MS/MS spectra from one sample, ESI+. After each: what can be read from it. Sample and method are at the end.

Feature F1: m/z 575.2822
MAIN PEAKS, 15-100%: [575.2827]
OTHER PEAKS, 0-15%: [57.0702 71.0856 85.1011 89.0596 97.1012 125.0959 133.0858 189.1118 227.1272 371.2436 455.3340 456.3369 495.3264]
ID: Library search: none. Formula: undetermined. Neutral losses: SO3 to 495.3264. Fragments with one fitting formula: 133.0858 C6H13O3+, 125.0959 C8H13O+, 89.0596 C4H9O2+, 71.0856 C5H11+, 57.0702 C4H9+. Commonly read as 133.0858 (polyethylene glycol unit), 89.0596 (polyethylene glycol unit), though other structures fit. Elutes at 423 s.

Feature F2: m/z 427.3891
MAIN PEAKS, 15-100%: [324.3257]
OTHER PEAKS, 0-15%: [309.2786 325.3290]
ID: Fragments: 324.3257 C21H42NO+, 309.2786 C20H37O2+. Tentatively carboxymethyl-dimethyl-[3-(octadecanoylamino)propyl]azanium, CCCCCCCCCCCCCCCCCC(=O)NCCC[N+](C)(C)CC(=O)[O-] or a related isomer (C25H50N2O3, [M+H]+). (p = 0.68). Elutes at 423 s.
Ranked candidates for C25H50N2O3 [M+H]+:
- 68% carboxymethyl-dimethyl-[3-(octadecanoylamino)propyl]azanium, CCCCCCCCCCCCCCCCCC(=O)NCCC[N+](C)(C)CC(=O)[O-]
- 6% CC(C)CCCCCCCCCCCCCCC(=O)NCCC[N+](C)(C)CC(=O)[O-]
- 26% something else

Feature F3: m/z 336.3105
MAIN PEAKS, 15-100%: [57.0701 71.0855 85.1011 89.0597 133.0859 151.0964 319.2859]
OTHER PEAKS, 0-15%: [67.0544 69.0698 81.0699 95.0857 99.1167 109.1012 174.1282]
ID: Fragment formulas: 151.0964 C6H15O4+, 57.0701 C4H9+. Likely Triethylene Glycol Monododecyl Ether, CCCCCCCCCCCCOCCOCCOCCO or a close isomer (C18H38O4, [M+NH4]+). (p = 0.78). Elutes at 422 s.
Ranked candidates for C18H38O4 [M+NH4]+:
- 78% Triethylene Glycol Monododecyl Ether, CCCCCCCCCCCCOCCOCCOCCO
- 3% 2-[2-[2-(10-methylundecoxy)ethoxy]ethoxy]ethanol, CC(C)CCCCCCCCCOCCOCCOCCO
- 19% something else

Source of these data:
Source given for the study: built environment
Mass spectrometer: Q Exactive
Preparation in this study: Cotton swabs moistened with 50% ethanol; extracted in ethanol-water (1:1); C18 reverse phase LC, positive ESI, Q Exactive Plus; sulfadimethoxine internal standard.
This injection: extract: 50% ethanol; setting: office building; surface location: couch_Rarmrest; material: cloth surface swab; method: C18 positive ESI Q Exactive Plus
Data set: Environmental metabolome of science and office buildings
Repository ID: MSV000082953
